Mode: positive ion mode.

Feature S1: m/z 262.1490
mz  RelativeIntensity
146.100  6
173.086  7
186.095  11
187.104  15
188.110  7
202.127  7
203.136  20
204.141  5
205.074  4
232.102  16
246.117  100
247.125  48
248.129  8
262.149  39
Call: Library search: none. Candidate ion formulas, none certain: C12H24NO3S+ 0.85. Top candidate: [M+H]+ of C12H23NO3S. Assuming C12H24NO3S+: main product ions: 246.117 C11H20NO3S+, 232.102 C10H18NO3S+, 202.127 C10H20NOS+. Observed at 167 s.

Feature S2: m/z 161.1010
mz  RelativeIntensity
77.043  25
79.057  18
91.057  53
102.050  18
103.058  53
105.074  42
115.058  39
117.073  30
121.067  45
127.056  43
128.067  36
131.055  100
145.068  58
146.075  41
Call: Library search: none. No confident formula. Losses from the precursor: C2H6O to 115.058. Observed at 168 s.

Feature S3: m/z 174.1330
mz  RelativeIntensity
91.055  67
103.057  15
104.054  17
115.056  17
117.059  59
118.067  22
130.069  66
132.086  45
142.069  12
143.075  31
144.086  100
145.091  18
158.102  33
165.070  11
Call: Tentative composition C9H20NS+. This spectrum alone may not be enough to confirm it. Observed at 171 s.

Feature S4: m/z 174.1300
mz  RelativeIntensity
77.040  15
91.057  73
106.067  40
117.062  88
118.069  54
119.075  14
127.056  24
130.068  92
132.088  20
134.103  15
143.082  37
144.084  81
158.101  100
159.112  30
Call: Tentative composition C12H16N+. A better scan would help confirm this. Much of the strong signal is not assigned to this ion. Observed at 173 s.

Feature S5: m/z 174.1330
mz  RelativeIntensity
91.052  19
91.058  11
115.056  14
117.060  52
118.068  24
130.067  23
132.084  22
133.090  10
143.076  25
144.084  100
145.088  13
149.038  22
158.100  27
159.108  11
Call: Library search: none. No confident formula. Observed at 174 s.

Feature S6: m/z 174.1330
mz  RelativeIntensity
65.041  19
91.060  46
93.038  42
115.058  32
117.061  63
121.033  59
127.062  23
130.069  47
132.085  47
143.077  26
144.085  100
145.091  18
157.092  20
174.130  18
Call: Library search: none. No confident formula. Losses from the precursor: C3H6 to 132.085, C3H9N to 115.058. Observed at 174 s.

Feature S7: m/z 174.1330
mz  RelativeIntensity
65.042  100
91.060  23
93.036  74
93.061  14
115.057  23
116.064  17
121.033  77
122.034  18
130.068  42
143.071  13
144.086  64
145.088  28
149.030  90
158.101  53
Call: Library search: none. No confident formula. Observed at 175 s.

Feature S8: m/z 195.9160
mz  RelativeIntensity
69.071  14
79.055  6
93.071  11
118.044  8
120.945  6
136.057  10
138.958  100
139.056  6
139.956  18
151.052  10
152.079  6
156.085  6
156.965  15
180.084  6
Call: Reads as inorganic or metal-containing ion. A better scan would help confirm this. (p = 0.78). Observed at 180 s.

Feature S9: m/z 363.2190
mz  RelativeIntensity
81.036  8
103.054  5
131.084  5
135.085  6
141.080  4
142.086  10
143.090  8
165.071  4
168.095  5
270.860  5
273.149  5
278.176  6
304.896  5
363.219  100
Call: The ion is C21H31O5+. A better scan would help confirm this. Observed at 183 s.

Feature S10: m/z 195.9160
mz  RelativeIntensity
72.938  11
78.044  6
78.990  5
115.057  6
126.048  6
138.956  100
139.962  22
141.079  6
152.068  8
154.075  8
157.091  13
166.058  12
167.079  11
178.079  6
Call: Reads as inorganic or metal-containing ion. A better scan would help confirm this. (p = 0.78). Observed at 185 s.

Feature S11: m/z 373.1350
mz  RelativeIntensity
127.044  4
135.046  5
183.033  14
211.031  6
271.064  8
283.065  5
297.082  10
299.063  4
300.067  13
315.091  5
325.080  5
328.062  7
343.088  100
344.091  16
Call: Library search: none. Candidate ion formulas, none certain: C17H25O7S+ 0.13. Observed at 187 s.

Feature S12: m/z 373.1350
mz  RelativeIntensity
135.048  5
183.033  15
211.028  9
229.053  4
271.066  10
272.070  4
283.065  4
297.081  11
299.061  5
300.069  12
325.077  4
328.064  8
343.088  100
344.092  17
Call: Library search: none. Candidate ion formulas, none certain: C17H25O7S+ 0.10. Observed at 188 s.

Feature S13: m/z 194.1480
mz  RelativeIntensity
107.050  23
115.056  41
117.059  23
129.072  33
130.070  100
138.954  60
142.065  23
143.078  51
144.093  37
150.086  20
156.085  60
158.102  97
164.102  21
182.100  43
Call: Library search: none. No confident formula. Observed at 188 s.

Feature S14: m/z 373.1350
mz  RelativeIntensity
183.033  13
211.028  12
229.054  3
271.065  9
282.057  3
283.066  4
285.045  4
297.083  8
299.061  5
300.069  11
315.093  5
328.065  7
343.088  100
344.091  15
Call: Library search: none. Candidate ion formulas, none certain: C17H23ClFN2O4+ 0.73. Top candidate: [M+H]+ of C17H22ClFN2O4. Assuming C17H23ClFN2O4+: fragments: 343.088 C15H17ClFN2O4+, 315.093 C14H17ClFN2O3+, 299.061 C13H13ClFN2O3+, 297.083 C14H15ClFN2O2+, 285.045 C12H11ClFN2O3+, 283.066 C13H13ClFN2O2+, 211.028 C9H8ClN2O2+, 183.033 C8H8ClN2O+. Observed at 190 s.

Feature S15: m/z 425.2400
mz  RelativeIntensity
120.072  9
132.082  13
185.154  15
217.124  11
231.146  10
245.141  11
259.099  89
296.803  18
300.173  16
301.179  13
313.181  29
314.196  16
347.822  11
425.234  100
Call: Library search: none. No confident formula. Small ions: 132.082 C9H10N+. Observed at 194 s.

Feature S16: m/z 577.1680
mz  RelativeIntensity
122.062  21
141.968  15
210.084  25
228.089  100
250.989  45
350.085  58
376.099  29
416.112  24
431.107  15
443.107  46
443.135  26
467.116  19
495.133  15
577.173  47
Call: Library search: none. Candidate ion formulas, none certain: C30H29N2O8S+ 0.19. Losses from the precursor: C6H10O4 to 431.107. Small ions: 122.062 C7H8NO+. Observed at 208 s.

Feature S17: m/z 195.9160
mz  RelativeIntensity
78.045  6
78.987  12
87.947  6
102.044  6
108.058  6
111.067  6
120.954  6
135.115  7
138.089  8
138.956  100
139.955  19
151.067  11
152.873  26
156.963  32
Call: Reads as inorganic or metal-containing ion. (p = 0.80). Observed at 210 s.

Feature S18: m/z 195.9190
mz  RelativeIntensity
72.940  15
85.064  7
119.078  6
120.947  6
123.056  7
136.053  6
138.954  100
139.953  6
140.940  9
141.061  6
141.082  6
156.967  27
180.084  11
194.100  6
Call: Reads as inorganic or metal-containing ion. (p = 0.80). Observed at 215 s.

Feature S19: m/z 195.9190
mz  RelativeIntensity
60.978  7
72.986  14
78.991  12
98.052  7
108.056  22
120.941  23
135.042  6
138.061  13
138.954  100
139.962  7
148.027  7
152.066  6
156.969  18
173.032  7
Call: Reads as inorganic or metal-containing ion. A better scan would help confirm this. (p = 0.78). Observed at 217 s.

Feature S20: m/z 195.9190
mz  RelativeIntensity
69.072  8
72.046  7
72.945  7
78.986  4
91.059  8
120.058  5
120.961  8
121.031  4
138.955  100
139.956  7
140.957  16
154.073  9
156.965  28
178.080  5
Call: Reads as inorganic or metal-containing ion. (p = 0.65). Observed at 219 s.

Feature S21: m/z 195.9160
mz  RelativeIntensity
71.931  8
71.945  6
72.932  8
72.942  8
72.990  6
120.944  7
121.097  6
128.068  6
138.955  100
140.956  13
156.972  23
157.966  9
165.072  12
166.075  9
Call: Reads as inorganic or metal-containing ion. (p = 0.65). Observed at 220 s.

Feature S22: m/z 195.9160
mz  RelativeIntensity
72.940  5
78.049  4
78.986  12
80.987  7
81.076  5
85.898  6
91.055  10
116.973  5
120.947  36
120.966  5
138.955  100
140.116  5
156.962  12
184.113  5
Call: Reads as inorganic or metal-containing ion. (p = 0.80). Observed at 221 s.

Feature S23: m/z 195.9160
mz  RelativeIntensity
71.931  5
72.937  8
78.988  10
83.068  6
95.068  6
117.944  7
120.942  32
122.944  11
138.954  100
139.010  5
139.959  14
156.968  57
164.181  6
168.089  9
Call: Reads as inorganic or metal-containing ion. (p = 0.80). Observed at 223 s.

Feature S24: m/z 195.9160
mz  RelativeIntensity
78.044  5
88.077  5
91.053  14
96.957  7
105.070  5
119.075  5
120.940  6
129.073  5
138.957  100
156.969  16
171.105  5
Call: Reads as inorganic or metal-containing ion. A better scan would help confirm this. (p = 0.78). Observed at 224 s.

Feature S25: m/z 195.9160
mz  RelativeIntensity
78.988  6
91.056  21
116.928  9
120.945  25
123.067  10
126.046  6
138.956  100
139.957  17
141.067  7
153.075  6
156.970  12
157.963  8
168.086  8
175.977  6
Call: Reads as inorganic or metal-containing ion. (p = 0.80). Observed at 225 s.

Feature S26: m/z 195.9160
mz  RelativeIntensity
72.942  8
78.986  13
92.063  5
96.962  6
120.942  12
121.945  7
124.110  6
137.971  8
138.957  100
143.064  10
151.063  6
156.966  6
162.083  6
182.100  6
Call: Reads as inorganic or metal-containing ion. (p = 0.80). Observed at 226 s.

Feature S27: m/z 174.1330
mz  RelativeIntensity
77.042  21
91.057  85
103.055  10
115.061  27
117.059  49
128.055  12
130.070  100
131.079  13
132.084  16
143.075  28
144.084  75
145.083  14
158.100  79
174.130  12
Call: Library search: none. No confident formula. Observed at 227 s.

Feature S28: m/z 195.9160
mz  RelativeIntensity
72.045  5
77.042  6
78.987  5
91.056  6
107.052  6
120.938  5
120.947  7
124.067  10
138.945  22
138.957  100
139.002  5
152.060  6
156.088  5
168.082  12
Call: Reads as inorganic or metal-containing ion. A better scan would help confirm this. (p = 0.78). Observed at 227 s.

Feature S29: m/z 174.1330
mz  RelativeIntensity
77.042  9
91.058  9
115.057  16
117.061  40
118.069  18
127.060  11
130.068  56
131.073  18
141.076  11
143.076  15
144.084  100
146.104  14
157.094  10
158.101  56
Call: Tentative composition C9H20NS+. This spectrum alone may not be enough to confirm it. Observed at 227 s.

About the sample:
Species: Bacillus velezensis
Mass spectrometer: Xevo G2 Q-Tof
Preparation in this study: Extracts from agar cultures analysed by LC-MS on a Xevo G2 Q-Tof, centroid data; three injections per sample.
Medium: PDA
Treatment: monoculture (no co-culture partner)
Study: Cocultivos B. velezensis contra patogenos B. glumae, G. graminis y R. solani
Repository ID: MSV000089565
